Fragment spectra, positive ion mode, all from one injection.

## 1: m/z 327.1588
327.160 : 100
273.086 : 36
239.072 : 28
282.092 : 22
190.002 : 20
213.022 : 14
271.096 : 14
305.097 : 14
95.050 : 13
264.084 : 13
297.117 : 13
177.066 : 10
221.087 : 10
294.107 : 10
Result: Best ion formula, uncertain: C20H23O4+. Observed at 158 s.

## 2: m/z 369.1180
207.064 : 100 "C11H11O4+"
175.039 : 51 "C10H7O3+"
369.121 : 32 "C17H21O9+ (precursor)"
351.111 : 19
301.071 : 16 "C16H13O6+"
119.049 : 12 "C8H7O+"
344.091 : 11
207.033 : 10
304.092 : 9
208.060 : 8
152.081 : 8
177.048 : 8
334.080 : 8
147.046 : 8
Result: Ion C17H21O9+, likely [M+H]+ of C17H20O9; structure open. Class: Cinnamic acids and derivatives. Observed at 172 s.

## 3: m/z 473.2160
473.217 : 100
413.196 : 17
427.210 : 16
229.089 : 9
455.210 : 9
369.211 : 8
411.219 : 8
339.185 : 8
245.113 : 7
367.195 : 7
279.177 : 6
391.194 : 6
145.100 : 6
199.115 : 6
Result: Best ion formula, uncertain: C26H33O8+. Observed at 184 s.

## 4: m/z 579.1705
271.060 : 100 "C15H11O5+"
579.172 : 27 "C27H31O14+ (precursor)"
433.113 : 26 "C21H21O10+"
272.064 : 13
349.142 : 11 "C22H21O4+"
434.113 : 9
337.107 : 4 "C20H17O5+"
350.148 : 4
435.121 : 3
273.068 : 3
349.100 : 2
231.048 : 2
431.038 : 2
369.118 : 2
Result: Tentatively Isorhoifolin, CC1OC(OCC2OC(Oc3cc(O)c4c(=O)cc(-c5ccc(O)cc5)oc4c3)C(O)C(O)C2O)C(O)C(O)C1O or a related isomer (C27H30O14, [M+H]+). Observed at 165 s.
Structure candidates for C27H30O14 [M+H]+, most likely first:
Isorhoifolin, CC1OC(OCC2OC(Oc3cc(O)c4c(=O)cc(-c5ccc(O)cc5)oc4c3)C(O)C(O)C2O)C(O)C(O)C1O: 0.65
not listed: 0.35

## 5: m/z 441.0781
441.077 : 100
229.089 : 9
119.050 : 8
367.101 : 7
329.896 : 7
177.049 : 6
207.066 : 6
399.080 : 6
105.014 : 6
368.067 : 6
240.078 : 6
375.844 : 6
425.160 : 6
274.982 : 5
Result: Best ion formula, uncertain: C20H18NaO10+. This ion alone may not settle the call. Observed at 196 s.

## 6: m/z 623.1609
317.066 : 100 "C16H13O7+"
207.066 : 34 "C11H11O4+"
318.068 : 26
623.161 : 12 "C28H31O16+ (precursor)"
145.047 : 12
369.120 : 8 "C17H21O9+"
175.039 : 8 "C10H7O3+"
208.066 : 7
109.027 : 7
365.134 : 5
127.040 : 5 "C6H7O3+"
351.113 : 5
177.056 : 5 "C10H9O3+"
602.316 : 4
Result: Tentatively COc1cc(-c2oc3cc(O)cc(O)c3c(=O)c2OC2OC(COC(=O)CC(C)(O)CC(=O)O)C(O)C(O)C2O)ccc1O or a related isomer (C28H30O16, [M+H]+). Observed at 182 s.
Structure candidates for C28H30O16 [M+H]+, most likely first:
COc1cc(-c2oc3cc(O)cc(O)c3c(=O)c2OC2OC(COC(=O)CC(C)(O)CC(=O)O)C(O)C(O)C2O)ccc1O: 0.23
not listed: 0.77

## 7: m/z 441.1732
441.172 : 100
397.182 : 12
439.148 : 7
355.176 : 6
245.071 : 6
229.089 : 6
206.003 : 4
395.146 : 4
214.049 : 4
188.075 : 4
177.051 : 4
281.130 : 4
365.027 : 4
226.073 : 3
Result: Best ion formula, uncertain: C19H30NaO10+. This scan alone may not settle the call. Observed at 160 s.

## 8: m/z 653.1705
347.076 : 100 "C17H15O8+"
332.053 : 26
207.065 : 25 "C11H11O4+"
103.039 : 20 "C4H7O3+"
127.041 : 15
653.180 : 14
348.083 : 13
333.062 : 13 "C16H13O8+"
337.104 : 12
355.111 : 11 "C27H15O+"
307.115 : 11 "C16H19O6+"
385.080 : 10 "C9H21O16+"
451.678 : 9
227.050 : 9
Result: Tentatively COc1cc(-c2oc3c(OC)c(O)cc(O)c3c(=O)c2OC2OC(COC(=O)CC(C)(O)CC(=O)O)C(O)C(O)C2O)ccc1O or a related isomer (C29H32O17, [M+H]+). Observed at 181 s.

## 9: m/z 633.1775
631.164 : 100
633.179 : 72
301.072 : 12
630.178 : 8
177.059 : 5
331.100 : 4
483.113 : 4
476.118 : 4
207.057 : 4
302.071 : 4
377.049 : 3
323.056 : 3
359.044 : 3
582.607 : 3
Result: The ion is C28H34NaO15+. Observed at 172 s.

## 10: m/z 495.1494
207.065 : 100 "C11H11O4+"
175.040 : 23 "C10H7O3+"
147.047 : 15
265.083 : 15
127.033 : 10
179.067 : 10
363.044 : 9
369.121 : 9
457.190 : 9
163.078 : 8
208.055 : 8
225.080 : 7
493.599 : 7
343.103 : 7 "C15H19O9+"
Result: Best ion formula, uncertain: C23H27O12+. Observed at 158 s.

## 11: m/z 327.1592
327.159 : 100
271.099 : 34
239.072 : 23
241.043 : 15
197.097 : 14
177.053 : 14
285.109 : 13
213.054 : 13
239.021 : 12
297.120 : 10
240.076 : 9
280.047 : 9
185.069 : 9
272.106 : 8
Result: Best ion formula, uncertain: C20H23O4+. Observed at 192 s.

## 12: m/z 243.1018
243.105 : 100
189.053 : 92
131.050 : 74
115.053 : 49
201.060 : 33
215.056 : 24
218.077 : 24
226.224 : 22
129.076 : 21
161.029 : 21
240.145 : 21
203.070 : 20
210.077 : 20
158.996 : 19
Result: Formula candidates: C15H15O3+ (33% of fragment height). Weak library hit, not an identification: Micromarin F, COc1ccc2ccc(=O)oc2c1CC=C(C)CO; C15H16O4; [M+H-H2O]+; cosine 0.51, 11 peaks. Observed at 160 s.

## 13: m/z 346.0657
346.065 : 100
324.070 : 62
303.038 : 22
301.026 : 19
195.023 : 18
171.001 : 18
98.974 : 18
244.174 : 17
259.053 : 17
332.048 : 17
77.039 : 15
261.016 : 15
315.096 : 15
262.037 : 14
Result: Fragments with one fitting formula: 77.039 C6H5+. Observed at 179 s.

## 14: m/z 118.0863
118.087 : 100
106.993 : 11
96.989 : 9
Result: The ion is C5H12NO2+. Observed at 187 s.

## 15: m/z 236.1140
159.066 : 100 "C8H7N4+"
229.990 : 8
98.978 : 8
234.002 : 8
190.984 : 7
167.035 : 6
216.964 : 6
99.041 : 5
213.927 : 5
229.941 : 5
216.907 : 3
Result: Best ion formula, uncertain: C10H14N5O2+. Observed at 150 s.

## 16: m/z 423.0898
423.091 : 100 "C17H20NaO11+ (precursor)"
379.100 : 19 "C16H20NaO9+"
337.090 : 3 "C14H18NaO8+"
380.103 : 3
175.035 : 3 "C8H8NaO3+"
271.041 : 2 "C9H12NaO8+"
203.030 : 2 "C9H8NaO4+"
219.021 : 2
153.055 : 2 "C8H9O3+"
145.051 : 1 "C6H9O4+"
242.119 : 1
371.077 : 1
237.029 : 1
221.035 : 1
Result: Ion C17H20NaO11+, likely [M+Na]+ of C17H20O11; structure open. Observed at 151 s.

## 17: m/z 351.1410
351.141 : 100 "C16H24NaO7+ (precursor)"
247.133 : 40 "C15H19O3+"
126.999 : 12 "C3H4NaO4+"
349.139 : 10
265.144 : 9 "C15H21O4+"
349.061 : 5
267.038 : 4
246.052 : 4
266.140 : 4
122.026 : 3
253.033 : 3 "C9H10NaO7+"
290.045 : 3
207.069 : 3
285.022 : 3
Result: Best ion formula, uncertain: C16H24NaO7+. Observed at 161 s.

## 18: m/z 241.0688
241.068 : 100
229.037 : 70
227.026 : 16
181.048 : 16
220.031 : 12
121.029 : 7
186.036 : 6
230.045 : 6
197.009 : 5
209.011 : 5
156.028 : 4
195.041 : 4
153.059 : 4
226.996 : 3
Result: The ion is C9H14NaO6+. Observed at 151 s.

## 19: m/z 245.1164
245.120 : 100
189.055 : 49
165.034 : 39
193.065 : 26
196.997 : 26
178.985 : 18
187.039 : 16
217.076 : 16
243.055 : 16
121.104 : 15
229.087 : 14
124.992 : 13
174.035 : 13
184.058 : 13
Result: Neutral losses: C4H8 to 189.055. Formula candidates: C15H17O3+ (31% of fragment height). Observed at 161 s.

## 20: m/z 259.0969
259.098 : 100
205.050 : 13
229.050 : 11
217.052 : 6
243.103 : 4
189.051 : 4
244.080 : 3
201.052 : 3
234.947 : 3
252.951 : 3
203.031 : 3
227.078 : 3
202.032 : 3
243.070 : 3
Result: Ion C15H15O4+, likely [M+H]+ of C15H14O4; structure open. Observed at 191 s.

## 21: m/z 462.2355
136.075 : 100 "C8H10NO+"
462.235 : 69 "C22H32N5O6+ (precursor)"
363.165 : 28 "C17H23N4O5+"
200.103 : 25 "C8H14N3O3+"
434.253 : 22
292.130 : 18 "C14H18N3O4+"
343.078 : 15
335.176 : 14 "C21H23N2O2+"
460.184 : 13
171.115 : 13 "C13H15+"
445.113 : 12
143.119 : 12 "C7H15N2O+"
299.175 : 11 "C18H23N2O2+"
391.190 : 11
Result: Ion C22H32N5O6+, likely [M+H]+ of C22H31N5O6; structure open. This scan alone may not settle the call. Observed at 159 s.

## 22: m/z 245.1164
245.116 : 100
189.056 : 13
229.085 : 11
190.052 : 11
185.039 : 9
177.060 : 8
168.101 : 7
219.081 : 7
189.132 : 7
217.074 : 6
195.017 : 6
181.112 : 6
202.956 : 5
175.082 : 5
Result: Best ion formula, uncertain: C15H17O3+. Observed at 197 s.

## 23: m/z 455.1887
455.190 : 100 "C20H32NaO10+ (precursor)"
369.154 : 50
229.088 : 17
351.145 : 9 "C18H23O7+"
370.162 : 8
339.082 : 6
434.661 : 6
371.153 : 5
191.143 : 5 "C13H19O+"
388.894 : 5
301.098 : 4
107.085 : 4 "C8H11+"
355.149 : 4
386.118 : 4
Result: Ion C20H32NaO10+, likely [M+Na]+ of C20H32O10; structure open. This scan alone may not settle the call. Observed at 190 s.

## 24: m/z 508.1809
223.098 : 100 "C12H15O4+"
508.182 : 84 "C24H30NO11+ (precursor)"
281.077 : 82
425.146 : 78
242.117 : 70 "C15H16NO2+"
188.074 : 69
224.104 : 40
251.082 : 40
385.155 : 37
386.147 : 33 "C17H24NO9+"
121.028 : 31 "C7H5O2+"
207.069 : 29
367.137 : 29 "C18H23O8+"
506.201 : 28
Result: Ion C24H30NO11+, likely [M+H]+ of C24H29NO11; structure open. This scan alone may not settle the call. Observed at 155 s.

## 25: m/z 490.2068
328.155 : 100 "C19H22NO4+"
177.055 : 65 "C10H9O3+"
490.206 : 51 "C25H32NO9+ (precursor)"
145.029 : 17 "C9H5O2+"
121.069 : 13
332.866 : 12
488.196 : 12
480.316 : 12
178.055 : 12
428.776 : 11
242.113 : 10
280.109 : 10
203.143 : 10 "C14H19O+"
159.031 : 9
Result: Best ion formula, uncertain: C25H32NO9+. Observed at 167 s.

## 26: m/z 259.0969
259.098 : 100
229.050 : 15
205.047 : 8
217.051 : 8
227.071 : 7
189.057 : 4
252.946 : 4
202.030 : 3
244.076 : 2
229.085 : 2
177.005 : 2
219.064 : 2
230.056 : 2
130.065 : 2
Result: The ion is C15H15O4+. Observed at 155 s.

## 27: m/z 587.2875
587.288 : 100 "C33H39N4O6+ (precursor)"
502.201 : 36
120.081 : 14 "C8H10N+"
570.258 : 13 "C33H36N3O6+"
188.144 : 11 "C13H18N+"
503.202 : 10
232.159 : 7
417.181 : 7
474.204 : 7
146.060 : 6 "C9H8NO+"
585.120 : 6
309.123 : 5 "C18H17N2O3+"
293.125 : 5 "C13H17N4O4+"
259.144 : 4 "C15H19N2O2+"
Result: Ion C33H39N4O6+, likely [M+H]+ of C33H38N4O6; structure open. Observed at 181 s.

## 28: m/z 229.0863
229.087 : 100 "C14H13O3+ (precursor)"
175.038 : 12 "C10H7O3+"
187.041 : 7
213.055 : 4 "C13H9O3+"
214.062 : 2
185.061 : 2 "C12H9O2+"
159.047 : 2
147.048 : 1
176.042 : 1
211.075 : 1 "C14H11O2+"
201.055 : 1 "C12H9O3+"
169.066 : 1
173.094 : 1
155.090 : 1
Result: Ion C14H13O3+, likely [M+H]+ of C14H12O3; structure open. Class: Coumarins and derivatives. This scan alone may not settle the call. Observed at 188 s.
Structure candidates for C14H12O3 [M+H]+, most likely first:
Seselin, CC1(C)C=Cc2c(ccc3ccc(=O)oc23)O1: 0.08
angenomalin, C=C(C)C1Cc2c(ccc3ccc(=O)oc23)O1: 0.07
not listed: 0.85

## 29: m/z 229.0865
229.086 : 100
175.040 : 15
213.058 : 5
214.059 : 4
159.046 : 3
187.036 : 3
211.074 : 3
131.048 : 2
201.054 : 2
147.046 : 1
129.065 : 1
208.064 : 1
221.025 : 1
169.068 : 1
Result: The ion is C14H13O3+. This scan alone may not settle the call. Observed at 155 s.

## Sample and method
Sample origin: Citrus sinensis
Mass spectrometer: maXis 4G
Study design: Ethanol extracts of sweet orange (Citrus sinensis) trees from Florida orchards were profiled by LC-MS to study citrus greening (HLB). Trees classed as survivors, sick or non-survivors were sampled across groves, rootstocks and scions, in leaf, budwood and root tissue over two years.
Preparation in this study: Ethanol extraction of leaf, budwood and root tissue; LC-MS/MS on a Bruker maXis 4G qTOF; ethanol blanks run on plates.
Genotype: rootstock Sour Orange
Extract: ethanol
Health: Sick
Material: Budwood
Setting: orchard grove
Strain: Parson Brown scion
Disease rating: 4.5
Study: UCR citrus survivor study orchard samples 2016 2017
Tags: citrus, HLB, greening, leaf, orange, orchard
